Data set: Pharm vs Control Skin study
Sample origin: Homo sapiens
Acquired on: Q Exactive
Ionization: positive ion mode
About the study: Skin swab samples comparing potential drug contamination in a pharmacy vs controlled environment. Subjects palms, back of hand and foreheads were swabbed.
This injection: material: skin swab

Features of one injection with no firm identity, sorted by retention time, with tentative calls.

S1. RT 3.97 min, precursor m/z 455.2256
m/z 83.086; 5 "C6H11+" / 93.070; 4 "C7H9+" / 97.101; 7 "C7H13+" / 107.086; 5 "C8H11+" / 125.096; 8 "C8H13O+" / 133.102; 4 "C10H13+" / 153.090; 4 "C9H13O2+" / 171.101; 3 "C9H15O3+" / 175.096; 3 "C8H15O4+" / 189.112; 8 "C9H17O4+" / 211.094; 33 "C9H16NaO4+" / 245.139; 7 "C12H21O5+" / 267.120; 23 "C12H20NaO5+" / 455.226; 100 "precursor"
Tentative composition C21H36NaO9+.

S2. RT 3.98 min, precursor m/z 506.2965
m/z 95.086; 16 "C7H11+" / 97.101; 12 "C7H13+" / 107.086; 10 "C8H11+" / 121.102; 18 "C9H13+" / 125.096; 31 "C8H13O+" / 135.117; 9 "C10H15+" / 139.112; 9 "C9H15O+" / 163.112; 17 "C11H15O+" / 189.112; 20 "C9H17O4+" / 227.128; 77 "C12H19O4+" / 245.139; 100 "C12H21O5+" / 301.164; 35 "C15H25O6+" / 462.918; 10 / 471.253; 12
Tentative composition C24H44NO10+. Estimated probability 0.88.

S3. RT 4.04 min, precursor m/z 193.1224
m/z 81.034; 18 "C5H5O+" / 81.070; 8 "C6H9+" / 99.044; 8 "C5H7O2+ (C7H10 lost)" / 105.070; 62 "C8H9+ (C4H8O2 lost)" / 107.086; 11 "C8H11+ (C4H6O2 lost)" / 115.054; 10 "C9H7+ (C3H10O2 lost)" / 119.086; 13 "C9H11+ (C3H6O2 lost)" / 133.065; 67 "C9H9O+ (C3H8O lost)" / 133.101; 24 "C10H13+ (C2H4O2 lost)" / 135.117; 9 "C10H15+ (C2H2O2 lost)" / 147.117; 11 "C11H15+ (CH2O2 lost)" / 161.060; 100 / 175.112; 10 "C12H15O+ (H2O lost)" / 193.123; 19 "precursor"
Composition C12H17O2+; not identified further. Estimated probability 0.99.

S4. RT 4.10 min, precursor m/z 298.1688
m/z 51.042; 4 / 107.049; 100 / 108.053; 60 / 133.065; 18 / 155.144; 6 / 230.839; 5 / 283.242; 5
Small ions: 155.144 C10H19O+, 107.049 C7H7O+.

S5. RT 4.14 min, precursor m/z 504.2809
m/z 78.070; 15 / 83.086; 11 "C6H11+" / 97.101; 29 "C7H13+" / 125.096; 30 "C8H13O+" / 133.101; 10 "C10H13+" / 161.096; 10 "C11H13O+" / 171.101; 11 "C9H15O3+" / 189.112; 38 "C9H17O4+" / 227.128; 100 "C12H19O4+" / 245.139; 77 "C12H21O5+" / 299.149; 58 "C15H23O6+" / 312.258; 14 / 312.294; 19 / 469.245; 19 "C24H37O9+ (H2O + NH3 lost)"
Tentative composition C24H42NO10+.

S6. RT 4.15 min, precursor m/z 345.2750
m/z 226.217; 72 "C14H28NO+" / 240.233; 100 "C15H30NO+" / 345.275; 5 "precursor"
Tentative composition C18H37N2O4+. Estimated probability 0.52.

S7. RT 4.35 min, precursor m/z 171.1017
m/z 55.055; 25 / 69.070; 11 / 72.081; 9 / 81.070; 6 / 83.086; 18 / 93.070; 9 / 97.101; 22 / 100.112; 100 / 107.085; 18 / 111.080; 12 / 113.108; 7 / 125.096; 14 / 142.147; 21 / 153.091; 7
C9H15O3+; most likely C9H14O3 as [M+H]+. No structure assigned. Much of the strong signal is not assigned to this ion.

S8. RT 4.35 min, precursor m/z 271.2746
m/z 240.232; 100 "C15H30NO+ (CH5N lost)" / 254.248; 13 "C16H32NO+ (NH3 lost)" / 271.275; 35 "precursor"
[M+H]+ of C16H34N2O; a weak lead is N-[3-(methylamino)propyl]dodecanamide, CCCCCCCCCCCC(=O)NCCCNC or something close to it. Estimated probability 0.67.
Chance of each structure for C16H34N2O [M+H]+: N-[3-(methylamino)propyl]dodecanamide, CCCCCCCCCCCC(=O)NCCCNC (67%); none of these (33%)

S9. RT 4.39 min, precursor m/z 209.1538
m/z 93.070; 7 "C7H9+" / 95.049; 6 "C6H7O+" / 99.044; 9 "C5H7O2+" / 106.042; 7 "C7H6O+•" / 107.086; 8 "C8H11+" / 109.101; 5 "C8H13+" / 121.065; 10 "C8H9O+ (C5H12O lost)" / 123.081; 9 "C8H11O+ (C5H10O lost)" / 133.101; 6 "C10H13+ (C3H8O2 lost)" / 149.060; 15 / 151.112; 8 "C10H15O+ (C3H6O lost)" / 153.091; 9 "C9H13O2+ (C4H8 lost)" / 177.054; 7 / 209.154; 100 "precursor"
C13H21O2+; most likely C13H20O2 as [M+H]+. No structure assigned. Estimated probability 0.94.
Chance of each structure for C13H20O2 [M+H]+: CC(=O)C=CC12OC1(C)CCCC2(C)C (19%); hydroxy-beta-ionone, CC(=O)C=CC1=C(C)CC(O)CC1(C)C (7%); none of these (74%)

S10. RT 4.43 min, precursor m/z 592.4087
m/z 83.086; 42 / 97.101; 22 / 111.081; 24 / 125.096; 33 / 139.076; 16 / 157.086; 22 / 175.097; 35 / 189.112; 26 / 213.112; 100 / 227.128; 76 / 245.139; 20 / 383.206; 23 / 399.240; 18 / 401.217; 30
Small ions: 157.086 C8H13O3+, 139.076 C8H11O2+, 125.096 C8H13O+, 111.081 C7H11O+, 97.101 C7H13+, 83.086 C6H11+.

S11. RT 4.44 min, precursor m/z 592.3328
m/z 83.086; 36 "C6H11+" / 97.101; 26 "C7H13+" / 111.080; 16 "C7H11O+" / 125.096; 39 "C8H13O+" / 143.071; 15 "C7H11O3+" / 175.097; 16 "C8H15O4+" / 189.112; 27 "C9H17O4+" / 199.097; 11 "C10H15O4+" / 213.112; 44 "C11H17O4+" / 227.128; 100 "C12H19O4+" / 369.191; 14 "C19H29O7+" / 383.205; 12 / 387.201; 26 "C19H31O8+" / 401.216; 19 "C20H33O8+"
Tentative composition C28H50NO12+.

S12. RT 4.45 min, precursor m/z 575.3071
m/z 55.055; 11 "C4H7+" / 69.070; 12 "C5H9+" / 83.086; 23 "C6H11+" / 97.101; 32 "C7H13+" / 125.060; 11 "C7H9O2+" / 125.096; 39 "C8H13O+" / 143.071; 23 "C7H11O3+" / 153.092; 14 "C9H13O2+" / 189.113; 28 "C9H17O4+" / 199.097; 22 "C10H15O4+" / 213.113; 16 / 227.128; 100 "C12H19O4+" / 383.208; 11 "C20H31O7+" / 387.203; 14 "C19H31O8+"
Tentative composition C28H47O12+.

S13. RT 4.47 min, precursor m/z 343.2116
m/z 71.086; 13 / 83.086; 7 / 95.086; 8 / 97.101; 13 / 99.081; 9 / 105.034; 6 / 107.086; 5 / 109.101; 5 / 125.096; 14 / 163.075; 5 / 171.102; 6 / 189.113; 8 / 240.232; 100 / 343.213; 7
Composition C18H31O6+; not identified further. A better scan would help confirm this. Much of the strong signal is not assigned to this ion.

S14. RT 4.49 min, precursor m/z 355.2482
m/z 71.086; 25 "C5H11+" / 81.070; 12 "C6H9+" / 93.070; 21 "C7H9+" / 95.086; 24 "C7H11+" / 99.081; 21 "C6H11O+" / 109.101; 20 "C8H13+" / 119.086; 12 "C9H11+" / 151.112; 30 "C10H15O+" / 155.107; 12 "C9H15O2+" / 263.201; 69 "C17H27O2+ (C3H8O3 lost)" / 281.211; 100 "C17H29O3+ (C3H6O2 lost)" / 312.277; 15 / 312.310; 14 / 355.248; 19 "precursor"
C20H35O5+; most likely C20H34O5 as [M+H]+. No structure assigned. Estimated probability 0.77.

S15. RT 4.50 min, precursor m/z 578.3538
m/z 55.055; 27 "C4H7+" / 83.086; 67 "C6H11+" / 97.101; 67 "C7H13+" / 111.080; 42 "C7H11O+" / 125.096; 100 "C8H13O+" / 171.102; 26 "C9H15O3+" / 175.097; 49 "C8H15O4+" / 189.112; 58 "C9H17O4+" / 213.112; 53 "C11H17O4+" / 227.128; 90 "C12H19O4+" / 245.139; 32 "C12H21O5+" / 355.212; 38 "C19H31O6+" / 373.223; 38 "C19H33O7+" / 401.218; 26 "C20H33O8+"
Tentative composition C28H52NO11+.
